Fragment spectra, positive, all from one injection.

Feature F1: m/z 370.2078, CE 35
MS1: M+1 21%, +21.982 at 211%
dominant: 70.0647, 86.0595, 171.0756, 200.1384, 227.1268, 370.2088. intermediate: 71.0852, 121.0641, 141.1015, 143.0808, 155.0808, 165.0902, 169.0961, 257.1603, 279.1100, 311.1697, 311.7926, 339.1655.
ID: Neutral losses: CH5N to 339.1655. Formula: undetermined. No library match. Eluted at 9.2 min.

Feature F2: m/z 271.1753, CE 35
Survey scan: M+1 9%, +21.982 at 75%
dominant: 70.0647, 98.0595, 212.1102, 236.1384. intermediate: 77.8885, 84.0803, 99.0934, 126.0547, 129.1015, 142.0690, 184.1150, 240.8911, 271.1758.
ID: C12H23N4O3+; most likely C12H22N4O3 as [M+H]+. No structure assigned. Eluted at 9.2 min.
Candidates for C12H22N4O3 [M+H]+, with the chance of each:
- 0.20 NCCCCC(NC(=O)C1CCCN1C=O)C(N)=O (in silico)
- 0.80 other
Assigned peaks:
- m/z 70.0647 C4H8N+
- m/z 84.0803 C5H10N+
- m/z 98.0595 C5H8NO+
- m/z 126.0547 C6H8NO2+
- m/z 129.1015 C6H13N2O+
- m/z 236.1384 C12H18N3O2+ (loss of H2O + NH3)
- m/z 271.1758 C12H23N4O3+ (precursor)

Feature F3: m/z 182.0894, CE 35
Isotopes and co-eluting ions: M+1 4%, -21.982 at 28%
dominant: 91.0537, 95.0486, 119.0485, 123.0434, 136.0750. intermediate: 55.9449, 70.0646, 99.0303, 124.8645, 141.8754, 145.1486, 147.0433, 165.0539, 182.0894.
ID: Ion formula C6H13N3NaO2+; adduct and structure open. Another ion of the same compound would help confirm this. Some main peaks are unassigned, so the spectrum may be mixed. Eluted at 9.2 min.

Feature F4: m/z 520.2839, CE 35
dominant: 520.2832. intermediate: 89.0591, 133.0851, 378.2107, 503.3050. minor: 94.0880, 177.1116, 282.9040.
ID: Formula: undetermined. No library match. The spectrum may be mixed. Eluted at 9.2 min.

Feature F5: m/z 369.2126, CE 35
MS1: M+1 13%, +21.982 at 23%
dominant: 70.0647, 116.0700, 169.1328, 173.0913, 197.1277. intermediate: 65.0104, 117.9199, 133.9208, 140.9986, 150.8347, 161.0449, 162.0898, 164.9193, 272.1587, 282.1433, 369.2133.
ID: [M+H]+ of C17H28N4O5; probably Pro-Val-Gly-Pro, CC(C)C(NC(=O)C1CCCN1)C(=O)NCC(=O)N1CCCC1C(=O)O or a near isomer. Class: Polypeptides. Eluted at 9.2 min.
Candidates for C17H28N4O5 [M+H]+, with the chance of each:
- 0.71 Pro-Val-Gly-Pro, CC(C)C(NC(=O)C1CCCN1)C(=O)NCC(=O)N1CCCC1C(=O)O
- 0.29 other
Assigned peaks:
- m/z 70.0647 C4H8N+
- m/z 116.0700 C5H10NO2+
- m/z 161.0449 C7H5N4O+
- m/z 162.0898 C10H12NO+
- m/z 169.1328 C9H17N2O+
- m/z 173.0913 C7H13N2O3+
- m/z 197.1277 C10H17N2O2+
- m/z 272.1587 C12H22N3O4+ (loss of C5H7NO)
- m/z 282.1433 C13H20N3O4+ (loss of C4H9NO)
- m/z 369.2133 C17H29N4O5+ (precursor)

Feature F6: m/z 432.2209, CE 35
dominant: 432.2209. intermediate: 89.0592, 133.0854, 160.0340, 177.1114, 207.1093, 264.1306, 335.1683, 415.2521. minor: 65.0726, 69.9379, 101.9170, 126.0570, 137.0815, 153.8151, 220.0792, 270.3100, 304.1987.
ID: Ion formula probably C20H34NO9+. This spectrum alone may not be enough to confirm it. The spectrum may be mixed. Eluted at 9.2 min.
Assigned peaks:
- m/z 89.0592 C4H9O2+
- m/z 133.0854 C6H13O3+
- m/z 177.1114 C8H17O4+
- m/z 335.1683 C15H27O8+ (loss of C5H7NO)
- m/z 432.2209 C20H34NO9+ (precursor)

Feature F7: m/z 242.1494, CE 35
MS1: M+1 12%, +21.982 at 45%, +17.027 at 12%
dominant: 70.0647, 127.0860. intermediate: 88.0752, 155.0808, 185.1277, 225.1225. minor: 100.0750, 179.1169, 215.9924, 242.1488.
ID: Tentatively NCC(=O)N1CCCC1C(=O)N1CCOCC1 or a related isomer (C11H19N3O3, [M+H]+). Class: Carboxylic acids and derivatives. Eluted at 9.3 min.
Candidates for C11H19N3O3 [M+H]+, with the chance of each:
- 0.54 NCC(=O)N1CCCC1C(=O)N1CCOCC1
- 0.46 other
Assigned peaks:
- m/z 70.0647 C4H8N+
- m/z 88.0752 C4H10NO+
- m/z 127.0860 C6H11N2O+
- m/z 155.0808 C7H11N2O2+ (loss of C4H9NO)
- m/z 185.1277 C9H17N2O2+ (loss of C2H3NO)
- m/z 225.1225 C11H17N2O3+ (loss of NH3)
- m/z 242.1488 C11H20N3O3+ (precursor)

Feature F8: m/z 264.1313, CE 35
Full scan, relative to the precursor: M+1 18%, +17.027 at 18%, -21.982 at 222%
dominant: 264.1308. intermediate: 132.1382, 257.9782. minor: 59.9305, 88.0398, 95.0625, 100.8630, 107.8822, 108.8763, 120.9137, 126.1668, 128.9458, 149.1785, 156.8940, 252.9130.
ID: Ion formula C11H19N3NaO3+; adduct and structure open. Another ion of the same compound would help confirm this. Eluted at 9.3 min.

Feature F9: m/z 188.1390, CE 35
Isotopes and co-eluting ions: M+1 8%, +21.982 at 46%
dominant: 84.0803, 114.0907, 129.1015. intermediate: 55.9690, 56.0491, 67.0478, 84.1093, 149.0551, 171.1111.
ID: C8H18N3O2+; most likely C8H17N3O2 as [M+H]+. No structure assigned. Eluted at 9.3 min.
Candidates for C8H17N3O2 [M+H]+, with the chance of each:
- 0.12 6-amino-N-(2-amino-2-oxoethyl)hexanamide, NCCCCCC(=O)NCC(N)=O
- 0.08 NCCCCCC(=O)NC(=O)CN (in silico)
- 0.80 other
Assigned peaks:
- m/z 56.0491 C3H6N+
- m/z 84.0803 C5H10N+
- m/z 114.0907 C6H12NO+ (loss of C2H6N2O)
- m/z 129.1015 C6H13N2O+ (loss of C2H5NO)
- m/z 171.1111 C8H15N2O2+ (loss of NH3)

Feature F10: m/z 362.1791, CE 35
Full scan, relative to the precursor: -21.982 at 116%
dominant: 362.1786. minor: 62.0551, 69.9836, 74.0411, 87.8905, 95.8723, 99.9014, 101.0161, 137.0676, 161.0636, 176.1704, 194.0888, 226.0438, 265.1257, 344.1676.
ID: Ion formula C15H25N5NaO4+; adduct and structure open. Another ion of the same compound would help confirm this. Eluted at 9.3 min.

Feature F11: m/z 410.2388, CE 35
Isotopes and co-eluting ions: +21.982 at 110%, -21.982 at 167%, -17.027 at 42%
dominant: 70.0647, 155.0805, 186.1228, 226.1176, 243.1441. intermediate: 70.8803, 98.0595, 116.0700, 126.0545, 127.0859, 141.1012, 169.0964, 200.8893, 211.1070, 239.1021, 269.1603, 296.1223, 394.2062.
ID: Ion formula probably C19H32N5O5+. Another ion of the same compound would help confirm this. Eluted at 9.3 min.
Assigned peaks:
- m/z 70.0647 C4H8N+
- m/z 98.0595 C5H8NO+
- m/z 116.0700 C5H10NO2+
- m/z 126.0545 C6H8NO2+
- m/z 127.0859 C6H11N2O+
- m/z 141.1012 C7H13N2O+
- m/z 155.0805 C7H11N2O2+
- m/z 169.0964 C8H13N2O2+
- m/z 186.1228 C8H16N3O2+
- m/z 211.1070 C10H15N2O3+
- m/z 226.1176 C10H16N3O3+
- m/z 239.1021 C11H15N2O4+
- m/z 243.1441 C10H19N4O3+
- m/z 296.1223 C13H18N3O5+
- m/z 394.2062 C18H28N5O5+ (loss of CH4)

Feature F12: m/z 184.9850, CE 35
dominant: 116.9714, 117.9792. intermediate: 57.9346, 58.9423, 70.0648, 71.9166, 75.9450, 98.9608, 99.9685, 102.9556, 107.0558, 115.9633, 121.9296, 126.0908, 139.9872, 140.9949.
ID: Reads as inorganic or metal-containing ion. Eluted at 9.3 min.

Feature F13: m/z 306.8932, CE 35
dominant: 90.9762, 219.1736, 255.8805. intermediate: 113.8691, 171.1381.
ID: Reads as inorganic or metal-containing ion. Eluted at 9.3 min.

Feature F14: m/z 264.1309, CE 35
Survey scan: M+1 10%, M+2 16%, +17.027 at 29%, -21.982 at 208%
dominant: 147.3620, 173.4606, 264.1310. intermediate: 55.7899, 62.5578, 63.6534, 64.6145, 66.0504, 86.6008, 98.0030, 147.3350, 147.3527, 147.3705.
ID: Ion formula C11H19N3NaO3+; adduct and structure open. Another ion of the same compound would help confirm this. Some main peaks are unassigned, so the spectrum may be mixed. Eluted at 9.3 min.

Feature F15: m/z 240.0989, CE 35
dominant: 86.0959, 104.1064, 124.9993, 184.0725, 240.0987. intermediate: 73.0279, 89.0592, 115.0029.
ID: Ion formula probably C8H19NO5P+. Eluted at 9.3 min.
Candidates, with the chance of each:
- 0.30 Glycero-3-phosphocholine, C[N+](C)(C)CCOP(=O)([O-])OCC(O)CO as [M+H-H2O]+
- 0.03 C[N+](C)(C)CCOP(=O)(O)OCCC=O as [M]+
- 0.67 other
Assigned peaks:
- m/z 73.0279 C3H5O2+
- m/z 86.0959 C5H12N+
- m/z 89.0592 C4H9O2+
- m/z 104.1064 C5H14NO+
- m/z 124.9993 C2H6O4P+
- m/z 184.0725 C5H15NO4P+ (loss of C3H4O)
- m/z 240.0987 C8H19NO5P+ (precursor)

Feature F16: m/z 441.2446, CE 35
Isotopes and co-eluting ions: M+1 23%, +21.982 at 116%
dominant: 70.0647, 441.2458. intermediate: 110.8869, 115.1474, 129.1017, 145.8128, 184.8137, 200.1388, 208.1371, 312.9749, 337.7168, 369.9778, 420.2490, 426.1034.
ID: Formula: undetermined. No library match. Eluted at 9.3 min.

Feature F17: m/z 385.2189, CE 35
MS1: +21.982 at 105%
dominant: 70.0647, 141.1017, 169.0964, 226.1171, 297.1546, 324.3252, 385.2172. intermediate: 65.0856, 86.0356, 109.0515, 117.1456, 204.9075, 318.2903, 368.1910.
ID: Neutral losses: NH3 to 368.1910. Formula: undetermined. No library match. Eluted at 9.3 min.

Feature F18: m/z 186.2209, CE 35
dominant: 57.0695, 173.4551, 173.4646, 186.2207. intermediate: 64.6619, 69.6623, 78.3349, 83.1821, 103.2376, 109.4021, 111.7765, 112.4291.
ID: Ion formula C12H28N+; adduct and structure open. A better scan would help confirm this. Some main peaks are unassigned, so the spectrum may be mixed. Eluted at 9.3 min.

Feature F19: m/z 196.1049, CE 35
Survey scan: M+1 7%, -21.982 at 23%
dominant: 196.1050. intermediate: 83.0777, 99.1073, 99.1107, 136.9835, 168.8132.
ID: Ion formula C7H15N3NaO2+; adduct and structure open. Another ion of the same compound would help confirm this. Eluted at 9.3 min.

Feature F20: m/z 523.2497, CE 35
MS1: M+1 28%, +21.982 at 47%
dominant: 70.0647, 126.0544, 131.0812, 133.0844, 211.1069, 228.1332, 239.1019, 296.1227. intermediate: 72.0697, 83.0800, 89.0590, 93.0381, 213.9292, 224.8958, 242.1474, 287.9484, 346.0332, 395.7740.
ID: Formula: undetermined. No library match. Eluted at 9.4 min.

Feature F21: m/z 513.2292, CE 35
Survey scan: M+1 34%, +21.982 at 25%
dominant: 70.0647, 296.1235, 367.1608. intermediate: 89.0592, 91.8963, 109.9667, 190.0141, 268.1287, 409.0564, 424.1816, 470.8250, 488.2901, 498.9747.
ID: Ion formula probably C21H33N6O9+. Eluted at 9.4 min.
Assigned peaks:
- m/z 70.0647 C4H8N+
- m/z 89.0592 C4H9O2+
- m/z 296.1235 C15H20O6+•

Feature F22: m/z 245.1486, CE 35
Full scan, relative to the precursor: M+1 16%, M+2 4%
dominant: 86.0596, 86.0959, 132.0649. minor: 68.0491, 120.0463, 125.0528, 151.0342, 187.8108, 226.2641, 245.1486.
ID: [M+H]+ of C11H20N2O4; probably CC(C)CC(N)C(=O)N1CC(O)CC1C(=O)O or a near isomer. Class: Carboxylic acids and derivatives. Eluted at 9.4 min.
Candidates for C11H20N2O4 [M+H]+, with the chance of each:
- 0.70 CC(C)CC(N)C(=O)N1CC(O)CC1C(=O)O
- 0.13 isoleucyl-hydroxyproline, CCC(C)C(N)C(=O)N1CC(O)CC1C(=O)O
- 0.17 other
Assigned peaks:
- m/z 86.0596 C4H8NO+
- m/z 86.0959 C5H12N+
- m/z 132.0649 C5H10NO3+
- m/z 245.1486 C11H21N2O4+ (precursor)

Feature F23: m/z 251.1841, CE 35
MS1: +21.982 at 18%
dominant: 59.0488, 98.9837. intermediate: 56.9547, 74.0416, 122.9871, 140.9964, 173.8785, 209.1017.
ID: Ion formula probably C12H27O5+. A better scan would help confirm this. Some main peaks are unassigned, so the spectrum may be mixed. Eluted at 9.4 min.

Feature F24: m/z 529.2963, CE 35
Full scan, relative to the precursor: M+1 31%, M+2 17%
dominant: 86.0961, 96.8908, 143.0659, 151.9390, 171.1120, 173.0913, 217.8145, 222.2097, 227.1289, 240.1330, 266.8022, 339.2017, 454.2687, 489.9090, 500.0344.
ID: C23H41N6O8+; most likely C23H40N6O8 as [M+H]+. No structure assigned. A better scan would help confirm this. Eluted at 9.4 min.
Assigned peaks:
- m/z 86.0961 C5H12N+
- m/z 171.1120 C8H15N2O2+
- m/z 173.0913 C7H13N2O3+
- m/z 227.1289 C15H17NO+•
- m/z 240.1330 C11H18N3O3+
- m/z 339.2017 C16H27N4O4+

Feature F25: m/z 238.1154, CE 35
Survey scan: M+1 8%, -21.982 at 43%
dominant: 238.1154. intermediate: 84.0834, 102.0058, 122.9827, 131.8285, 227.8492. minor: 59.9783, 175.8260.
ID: Ion formula C9H17N3NaO3+; adduct and structure open. Another ion of the same compound would help confirm this. Eluted at 9.4 min.

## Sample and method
Organism: Homo sapiens
MS platform: Obitrap ID-X Tribrid
Study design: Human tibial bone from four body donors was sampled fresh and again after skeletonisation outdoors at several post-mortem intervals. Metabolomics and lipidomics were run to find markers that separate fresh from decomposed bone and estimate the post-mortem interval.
Decomposition stage: Fresh
Time: 2-10 days (fresh, pre-placement)
Method: HILIC, positive ESI, metabolomics
Material: tibial bone
Clinical group: deceased body donor
Study: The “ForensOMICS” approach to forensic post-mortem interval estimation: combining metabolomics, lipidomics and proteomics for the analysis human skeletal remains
